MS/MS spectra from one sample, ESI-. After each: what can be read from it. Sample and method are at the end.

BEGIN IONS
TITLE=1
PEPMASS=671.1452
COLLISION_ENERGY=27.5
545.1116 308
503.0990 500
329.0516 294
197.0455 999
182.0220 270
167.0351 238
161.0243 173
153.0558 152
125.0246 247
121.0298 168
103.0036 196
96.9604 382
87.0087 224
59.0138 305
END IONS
Assigned ions: 503.0990 C27H19O10-, 329.0516 C13H13O10-, 197.0455 C9H9O5-, 167.0351 C8H7O4-, 125.0246 C6H5O3-, 59.0138 C2H3O2-. Best ion formula, uncertain: C28H31O19-.

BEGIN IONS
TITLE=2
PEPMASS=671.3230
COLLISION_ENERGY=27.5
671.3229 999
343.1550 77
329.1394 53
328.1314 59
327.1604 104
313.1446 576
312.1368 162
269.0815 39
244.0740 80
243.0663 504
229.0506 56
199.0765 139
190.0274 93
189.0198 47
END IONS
Candidate ion formulas, none certain: C40H47O9- 0.54. The first would be C40H48O9 as [M-H]-. Under C40H47O9-: main product ions: 313.1446 C19H21O4-, 243.0663 C14H11O4-.

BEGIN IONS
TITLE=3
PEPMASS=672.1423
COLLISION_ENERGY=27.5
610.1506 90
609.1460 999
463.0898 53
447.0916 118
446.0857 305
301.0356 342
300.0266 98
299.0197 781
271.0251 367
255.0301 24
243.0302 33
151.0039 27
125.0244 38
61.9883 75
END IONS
Candidate ion formulas, none certain: C20H35NO22P- 0.08.

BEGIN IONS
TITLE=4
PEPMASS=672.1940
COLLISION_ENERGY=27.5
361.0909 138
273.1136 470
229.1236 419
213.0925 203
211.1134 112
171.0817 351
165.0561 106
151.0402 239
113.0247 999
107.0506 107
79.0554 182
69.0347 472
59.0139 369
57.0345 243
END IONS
Candidate ion formulas, none certain: C32H34NO15- 0.75. The first would be C32H35NO15 as [M-H]-. Under C32H34NO15-: fragment formulas: 113.0247 C5H5O3-, 69.0347 C4H5O-.

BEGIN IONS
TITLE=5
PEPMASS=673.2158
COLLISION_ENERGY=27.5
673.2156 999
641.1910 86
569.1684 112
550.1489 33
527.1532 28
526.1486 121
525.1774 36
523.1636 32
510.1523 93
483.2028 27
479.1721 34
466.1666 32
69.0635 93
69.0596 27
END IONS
Neutral losses: CH4O to 641.1910.

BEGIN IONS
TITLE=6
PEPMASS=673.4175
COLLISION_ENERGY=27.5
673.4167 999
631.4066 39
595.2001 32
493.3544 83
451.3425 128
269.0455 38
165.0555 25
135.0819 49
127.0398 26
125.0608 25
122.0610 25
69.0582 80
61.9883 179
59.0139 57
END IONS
Neutral losses: C2H2O to 631.4066, C6H12O6 to 493.3544. Fragments with one fitting formula: 135.0819 C9H11O-, 125.0608 C7H9O2-, 59.0139 C2H3O2-.

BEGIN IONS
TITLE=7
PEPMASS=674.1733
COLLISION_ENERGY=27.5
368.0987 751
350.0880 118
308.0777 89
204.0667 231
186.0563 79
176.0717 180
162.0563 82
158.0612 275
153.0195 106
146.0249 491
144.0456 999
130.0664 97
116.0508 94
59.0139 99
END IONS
Candidate ion formulas, none certain: C31H32NO16- 0.89. The first would be C31H33NO16 as [M-H]-. Under C31H32NO16-: fragments: 368.0987 C16H18NO9-, 350.0880 C16H16NO8-, 204.0667 C11H10NO3-, 176.0717 C10H10NO2-, 158.0612 C10H8NO-, 144.0456 C9H6NO-.

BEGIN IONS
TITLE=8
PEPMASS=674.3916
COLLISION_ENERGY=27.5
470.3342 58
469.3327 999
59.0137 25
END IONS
Candidate ion formulas, none certain: C37H56NO10- 0.62. The first would be C37H57NO10 as [M-H]-.

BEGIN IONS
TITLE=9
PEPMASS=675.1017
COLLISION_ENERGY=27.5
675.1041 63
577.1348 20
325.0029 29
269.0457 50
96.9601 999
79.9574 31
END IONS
Main product ions: 269.0457 C15H9O5-, 96.9601 HO4S-. Ion C30H27O16S-, likely [M-H]- of C30H28O16S; structure open.

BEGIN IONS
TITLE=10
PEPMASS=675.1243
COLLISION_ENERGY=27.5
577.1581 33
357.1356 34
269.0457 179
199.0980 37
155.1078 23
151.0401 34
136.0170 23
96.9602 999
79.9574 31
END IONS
Likely inorganic or metal-containing ion.

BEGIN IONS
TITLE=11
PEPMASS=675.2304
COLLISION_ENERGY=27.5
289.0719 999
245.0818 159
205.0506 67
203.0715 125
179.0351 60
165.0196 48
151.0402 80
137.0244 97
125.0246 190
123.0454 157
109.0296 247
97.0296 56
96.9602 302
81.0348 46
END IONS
Assigned ions: 289.0719 C15H13O6-, 109.0296 C6H5O2-. Best ion formula, uncertain: C33H39O15-.

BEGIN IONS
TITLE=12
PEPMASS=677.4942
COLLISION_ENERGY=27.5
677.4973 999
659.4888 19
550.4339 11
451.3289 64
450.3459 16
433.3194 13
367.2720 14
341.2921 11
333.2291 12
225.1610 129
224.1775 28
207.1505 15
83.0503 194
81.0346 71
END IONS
Main product ions: 451.3289 C24H43N4O4-, 225.1610 C12H21N2O2-, 83.0503 C5H7O-, 81.0346 C5H5O-. Best ion formula, uncertain: C36H65N6O6-.

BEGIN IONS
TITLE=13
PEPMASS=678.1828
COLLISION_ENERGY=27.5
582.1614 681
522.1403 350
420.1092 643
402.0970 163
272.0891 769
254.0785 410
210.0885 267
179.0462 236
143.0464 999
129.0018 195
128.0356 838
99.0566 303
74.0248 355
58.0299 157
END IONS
Fragments with one fitting formula: 143.0464 C5H7N2O3-, 128.0356 C5H6NO3-, 99.0566 C4H7N2O-, 74.0248 C2H4NO2-, 58.0299 C2H4NO-. Possible markers: 74.0248 (glycinate).

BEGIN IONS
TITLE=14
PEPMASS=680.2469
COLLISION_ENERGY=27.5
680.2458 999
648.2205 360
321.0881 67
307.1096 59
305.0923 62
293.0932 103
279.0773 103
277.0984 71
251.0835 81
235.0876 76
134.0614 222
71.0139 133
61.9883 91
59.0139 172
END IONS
Neutral losses: CH4O to 648.2205. Fragments with one fitting formula: 71.0139 C3H3O2-, 59.0139 C2H3O2-.

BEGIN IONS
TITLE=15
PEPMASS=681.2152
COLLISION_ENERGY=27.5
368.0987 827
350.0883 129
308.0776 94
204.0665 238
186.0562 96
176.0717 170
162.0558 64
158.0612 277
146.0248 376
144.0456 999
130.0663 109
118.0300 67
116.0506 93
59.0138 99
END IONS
Candidate ion formulas, none certain: C30H37N2O16- 0.65. The first would be C30H38N2O16 as [M-H]-. Under C30H37N2O16-: main product ions: 368.0987 C16H18NO9-, 204.0665 C11H10NO3-, 158.0612 C10H8NO-, 144.0456 C9H6NO-.

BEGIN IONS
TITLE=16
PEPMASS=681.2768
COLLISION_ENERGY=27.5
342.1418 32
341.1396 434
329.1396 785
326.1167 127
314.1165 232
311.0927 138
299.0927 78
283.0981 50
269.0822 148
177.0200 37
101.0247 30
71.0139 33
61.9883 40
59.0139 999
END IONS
Fragment formulas: 341.1396 C20H21O5-, 329.1396 C19H21O5-, 269.0822 C16H13O4-, 59.0139 C2H3O2-. Best ion formula, uncertain: C33H45O15-.

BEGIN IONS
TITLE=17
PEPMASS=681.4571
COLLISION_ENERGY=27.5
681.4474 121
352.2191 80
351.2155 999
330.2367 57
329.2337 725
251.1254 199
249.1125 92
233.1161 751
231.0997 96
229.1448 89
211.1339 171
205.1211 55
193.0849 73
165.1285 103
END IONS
Unknown.

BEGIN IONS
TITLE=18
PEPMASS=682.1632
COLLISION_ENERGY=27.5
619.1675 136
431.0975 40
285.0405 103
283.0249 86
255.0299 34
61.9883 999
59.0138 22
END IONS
Candidate ion formulas, none certain: C40H29NO8P- 0.09.

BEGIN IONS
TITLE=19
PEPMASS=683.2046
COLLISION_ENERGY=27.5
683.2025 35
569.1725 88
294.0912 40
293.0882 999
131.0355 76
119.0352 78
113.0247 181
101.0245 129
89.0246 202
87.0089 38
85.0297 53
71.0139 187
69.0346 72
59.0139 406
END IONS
Candidate ion formulas, none certain: C27H39O20- 0.86; C28H43O15S2- 0.12. Under C27H39O20-: assigned ions: 293.0882 C11H17O9-, 89.0246 C3H5O3-, 59.0139 C2H3O2-.

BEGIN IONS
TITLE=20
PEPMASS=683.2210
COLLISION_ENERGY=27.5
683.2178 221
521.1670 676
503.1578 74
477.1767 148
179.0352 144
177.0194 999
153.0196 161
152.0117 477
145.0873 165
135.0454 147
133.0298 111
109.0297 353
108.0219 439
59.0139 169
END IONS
Fragments: 521.1670 C25H29O12-, 177.0194 C9H5O4-, 153.0196 C7H5O4-, 145.0873 C7H13O3-, 109.0297 C6H5O2-, 59.0139 C2H3O2-. Ion C31H39O17-, likely [M-H]- of C31H40O17; structure open.

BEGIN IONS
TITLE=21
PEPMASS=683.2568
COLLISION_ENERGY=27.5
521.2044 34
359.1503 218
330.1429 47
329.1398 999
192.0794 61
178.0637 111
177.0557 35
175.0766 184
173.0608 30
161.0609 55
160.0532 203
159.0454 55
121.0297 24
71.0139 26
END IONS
Main product ions: 359.1503 C20H23O6-, 329.1398 C19H21O5-, 175.0766 C11H11O2-, 159.0454 C10H7O2-. Tentatively Clemastanin B, COc1cc(CC2COC(c3ccc(OC4OC(CO)C(O)C(O)C4O)c(OC)c3)C2CO)ccc1OC1OC(CO)C(O)C(O)C1O or a related isomer (C32H44O16, [M-H]-). Likely class: Lignan glycosides.
Structure candidates for C32H44O16 [M-H]-, most likely first: Clemastanin B, COc1cc(CC2COC(c3ccc(OC4OC(CO)C(O)C(O)C4O)c(OC)c3)C2CO)ccc1OC1OC(CO)C(O)C(O)C1O: 0.66 | COc1cc(CC2COCC2C(O)c2ccc(OC3OC(CO)C(O)C(O)C3O)c(OC)c2)ccc1OC1OC(CO)C(O)C(O)C1O: 0.06 | not listed: 0.28

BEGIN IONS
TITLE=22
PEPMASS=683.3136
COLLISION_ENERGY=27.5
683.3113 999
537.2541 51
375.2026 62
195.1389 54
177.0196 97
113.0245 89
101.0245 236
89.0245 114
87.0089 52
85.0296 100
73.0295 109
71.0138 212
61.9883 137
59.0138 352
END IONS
Main product ions: 101.0245 C4H5O3-, 89.0245 C3H5O3-, 85.0296 C4H5O2-, 73.0295 C3H5O2-, 71.0138 C3H3O2-, 59.0138 C2H3O2-. Best ion formula, uncertain: C30H51O17-.

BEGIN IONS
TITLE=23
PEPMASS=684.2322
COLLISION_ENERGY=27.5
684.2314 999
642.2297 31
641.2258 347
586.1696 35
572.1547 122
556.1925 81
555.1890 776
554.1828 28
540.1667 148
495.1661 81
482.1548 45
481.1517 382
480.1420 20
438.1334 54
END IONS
Neutral losses: HNCO to 641.2258, C5H7NO3 to 555.1890, C8H13NO5 to 481.1517.

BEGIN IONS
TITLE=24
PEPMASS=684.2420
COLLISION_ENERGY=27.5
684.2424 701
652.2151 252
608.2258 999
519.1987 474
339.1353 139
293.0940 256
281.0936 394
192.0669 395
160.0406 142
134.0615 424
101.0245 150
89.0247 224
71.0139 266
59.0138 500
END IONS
Neutral losses: CH4O to 652.2151. Fragments with one fitting formula: 101.0245 C4H5O3-, 89.0247 C3H5O3-, 71.0139 C3H3O2-, 59.0138 C2H3O2-. Possible markers: 89.0247 (lactate).

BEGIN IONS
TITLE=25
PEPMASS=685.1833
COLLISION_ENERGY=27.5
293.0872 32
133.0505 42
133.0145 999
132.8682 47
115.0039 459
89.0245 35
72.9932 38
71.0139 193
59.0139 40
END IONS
Candidate ion formulas, none certain: C39H29N2O10- 0.21. Fragments with one fitting formula: 115.0039 C4H3O4-, 71.0139 C3H3O2-.

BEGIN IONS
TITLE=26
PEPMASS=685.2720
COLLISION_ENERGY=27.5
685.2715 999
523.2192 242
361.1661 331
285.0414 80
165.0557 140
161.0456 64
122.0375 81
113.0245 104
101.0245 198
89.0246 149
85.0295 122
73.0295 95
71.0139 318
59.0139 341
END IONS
Peaks explained: 523.2192 C26H35O11-, 361.1661 C20H25O6-, 101.0245 C4H5O3-, 89.0246 C3H5O3-, 71.0139 C3H3O2-, 59.0139 C2H3O2-. [M-H]- of C32H46O16; probably Secoisolariciresinol diglucoside, COc1cc(CC(COC2OC(CO)C(O)C(O)C2O)C(COC2OC(CO)C(O)C(O)C2O)Cc2ccc(O)c(OC)c2)ccc1O or a near isomer.
Structure candidates for C32H46O16 [M-H]-, most likely first: Secoisolariciresinol diglucoside, COc1cc(CC(COC2OC(CO)C(O)C(O)C2O)C(COC2OC(CO)C(O)C(O)C2O)Cc2ccc(O)c(OC)c2)ccc1O: 0.13 | not listed: 0.87

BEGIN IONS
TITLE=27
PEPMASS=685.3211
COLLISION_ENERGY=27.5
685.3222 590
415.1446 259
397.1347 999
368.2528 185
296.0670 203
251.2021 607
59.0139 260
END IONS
Candidate ion formulas, none certain: C30H54O15P- 0.42. Fragments with one fitting formula: 59.0139 C2H3O2-.

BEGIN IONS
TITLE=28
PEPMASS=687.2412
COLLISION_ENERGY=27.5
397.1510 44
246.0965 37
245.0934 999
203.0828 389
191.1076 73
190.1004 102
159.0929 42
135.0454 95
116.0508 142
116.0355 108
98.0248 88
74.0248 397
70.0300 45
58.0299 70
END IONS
Peaks explained: 245.0934 C13H13N2O3-, 203.0828 C11H11N2O2-, 74.0248 C2H4NO2-. Best ion formula, uncertain: C33H39N2O14-.

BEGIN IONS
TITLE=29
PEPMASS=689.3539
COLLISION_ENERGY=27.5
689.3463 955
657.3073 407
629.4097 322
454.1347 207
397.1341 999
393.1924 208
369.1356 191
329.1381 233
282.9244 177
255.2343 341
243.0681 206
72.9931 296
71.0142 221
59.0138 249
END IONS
Fragments with one fitting formula: 72.9931 C2HO3-, 71.0142 C3H3O2-, 59.0138 C2H3O2-.

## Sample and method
Species named by the depositors: Clematis chinensis
Instrument: Q Exactive
Data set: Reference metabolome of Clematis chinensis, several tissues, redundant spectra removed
